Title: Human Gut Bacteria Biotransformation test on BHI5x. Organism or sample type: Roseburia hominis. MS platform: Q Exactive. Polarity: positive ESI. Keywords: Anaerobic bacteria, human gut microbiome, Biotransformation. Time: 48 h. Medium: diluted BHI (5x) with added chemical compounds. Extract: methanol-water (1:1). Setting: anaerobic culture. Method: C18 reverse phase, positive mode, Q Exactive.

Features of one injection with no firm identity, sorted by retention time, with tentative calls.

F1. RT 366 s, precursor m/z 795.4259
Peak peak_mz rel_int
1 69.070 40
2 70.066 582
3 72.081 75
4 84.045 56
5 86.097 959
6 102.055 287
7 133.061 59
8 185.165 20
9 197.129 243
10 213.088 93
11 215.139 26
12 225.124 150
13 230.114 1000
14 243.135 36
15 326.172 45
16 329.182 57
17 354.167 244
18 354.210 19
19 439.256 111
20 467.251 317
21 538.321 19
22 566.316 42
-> Ion C36H59N8O12+, likely [M+H]+ of C36H58N8O12; structure open.
Peaks:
566.316 C22H44N7O10+
326.172 C15H24N3O5+
230.114 C9H16N3O4+
225.124 C11H17N2O3+
197.129 C10H17N2O2+
133.061 C4H9N2O3+
102.055 C4H8NO2+
86.097 C5H12N+
84.045 C4H6NO+
72.081 C4H10N+
70.066 C4H8N+

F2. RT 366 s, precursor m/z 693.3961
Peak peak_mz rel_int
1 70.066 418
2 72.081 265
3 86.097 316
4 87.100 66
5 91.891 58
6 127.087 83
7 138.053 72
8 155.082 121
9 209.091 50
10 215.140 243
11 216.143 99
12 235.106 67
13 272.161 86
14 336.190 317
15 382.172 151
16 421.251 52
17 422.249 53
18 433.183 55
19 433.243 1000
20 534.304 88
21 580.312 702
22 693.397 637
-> Ion C35H54N6NaO7+, likely [M+Na]+ of C35H54N6O7; structure open. Class: Polypeptides. This scan alone may not settle the call.
Candidates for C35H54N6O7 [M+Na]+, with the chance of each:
CC(C)CC(NC(=O)C(Cc1ccccc1)NC(=O)C1CCCN1C(=O)C1CCCN1C(=O)C(NC(=O)C(N)C(C)C)C(C)C)C(=O)O 0.36
CCC(C)C(NC(=O)C(Cc1ccccc1)NC(=O)C1CCCN1C(=O)C1CCCN1C(=O)C(NC(=O)C(N)C(C)C)C(C)C)C(=O)O (in silico) 0.04
none of these 0.60
Peaks:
693.397 precursor
433.243 C20H34N4NaO5+
433.183 C19H25N6O6+
382.172 C16H24N5O6+
336.190 C15H27N3NaO4+
272.161 C12H22N3O4+
235.106 C10H16N2NaO3+
215.140 C10H19N2O3+
155.082 C7H11N2O2+
138.053 C5H9NNaO2+
127.087 C6H11N2O+
86.097 C5H12N+
72.081 C4H10N+
70.066 C4H8N+

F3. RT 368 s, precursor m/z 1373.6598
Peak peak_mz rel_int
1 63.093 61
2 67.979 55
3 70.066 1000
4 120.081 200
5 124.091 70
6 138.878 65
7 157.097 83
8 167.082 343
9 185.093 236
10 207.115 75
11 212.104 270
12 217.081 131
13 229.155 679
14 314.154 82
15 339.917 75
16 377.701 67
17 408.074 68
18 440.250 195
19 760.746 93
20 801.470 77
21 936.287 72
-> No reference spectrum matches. No formula scored well. Fragments with one fitting formula: 167.082 C8H11N2O2+, 157.097 C7H13N2O2+, 120.081 C8H10N+, 70.066 C4H8N+. Often a marker: 120.081 (phenylalanine immonium), 70.066 (proline immonium); isomers are possible.
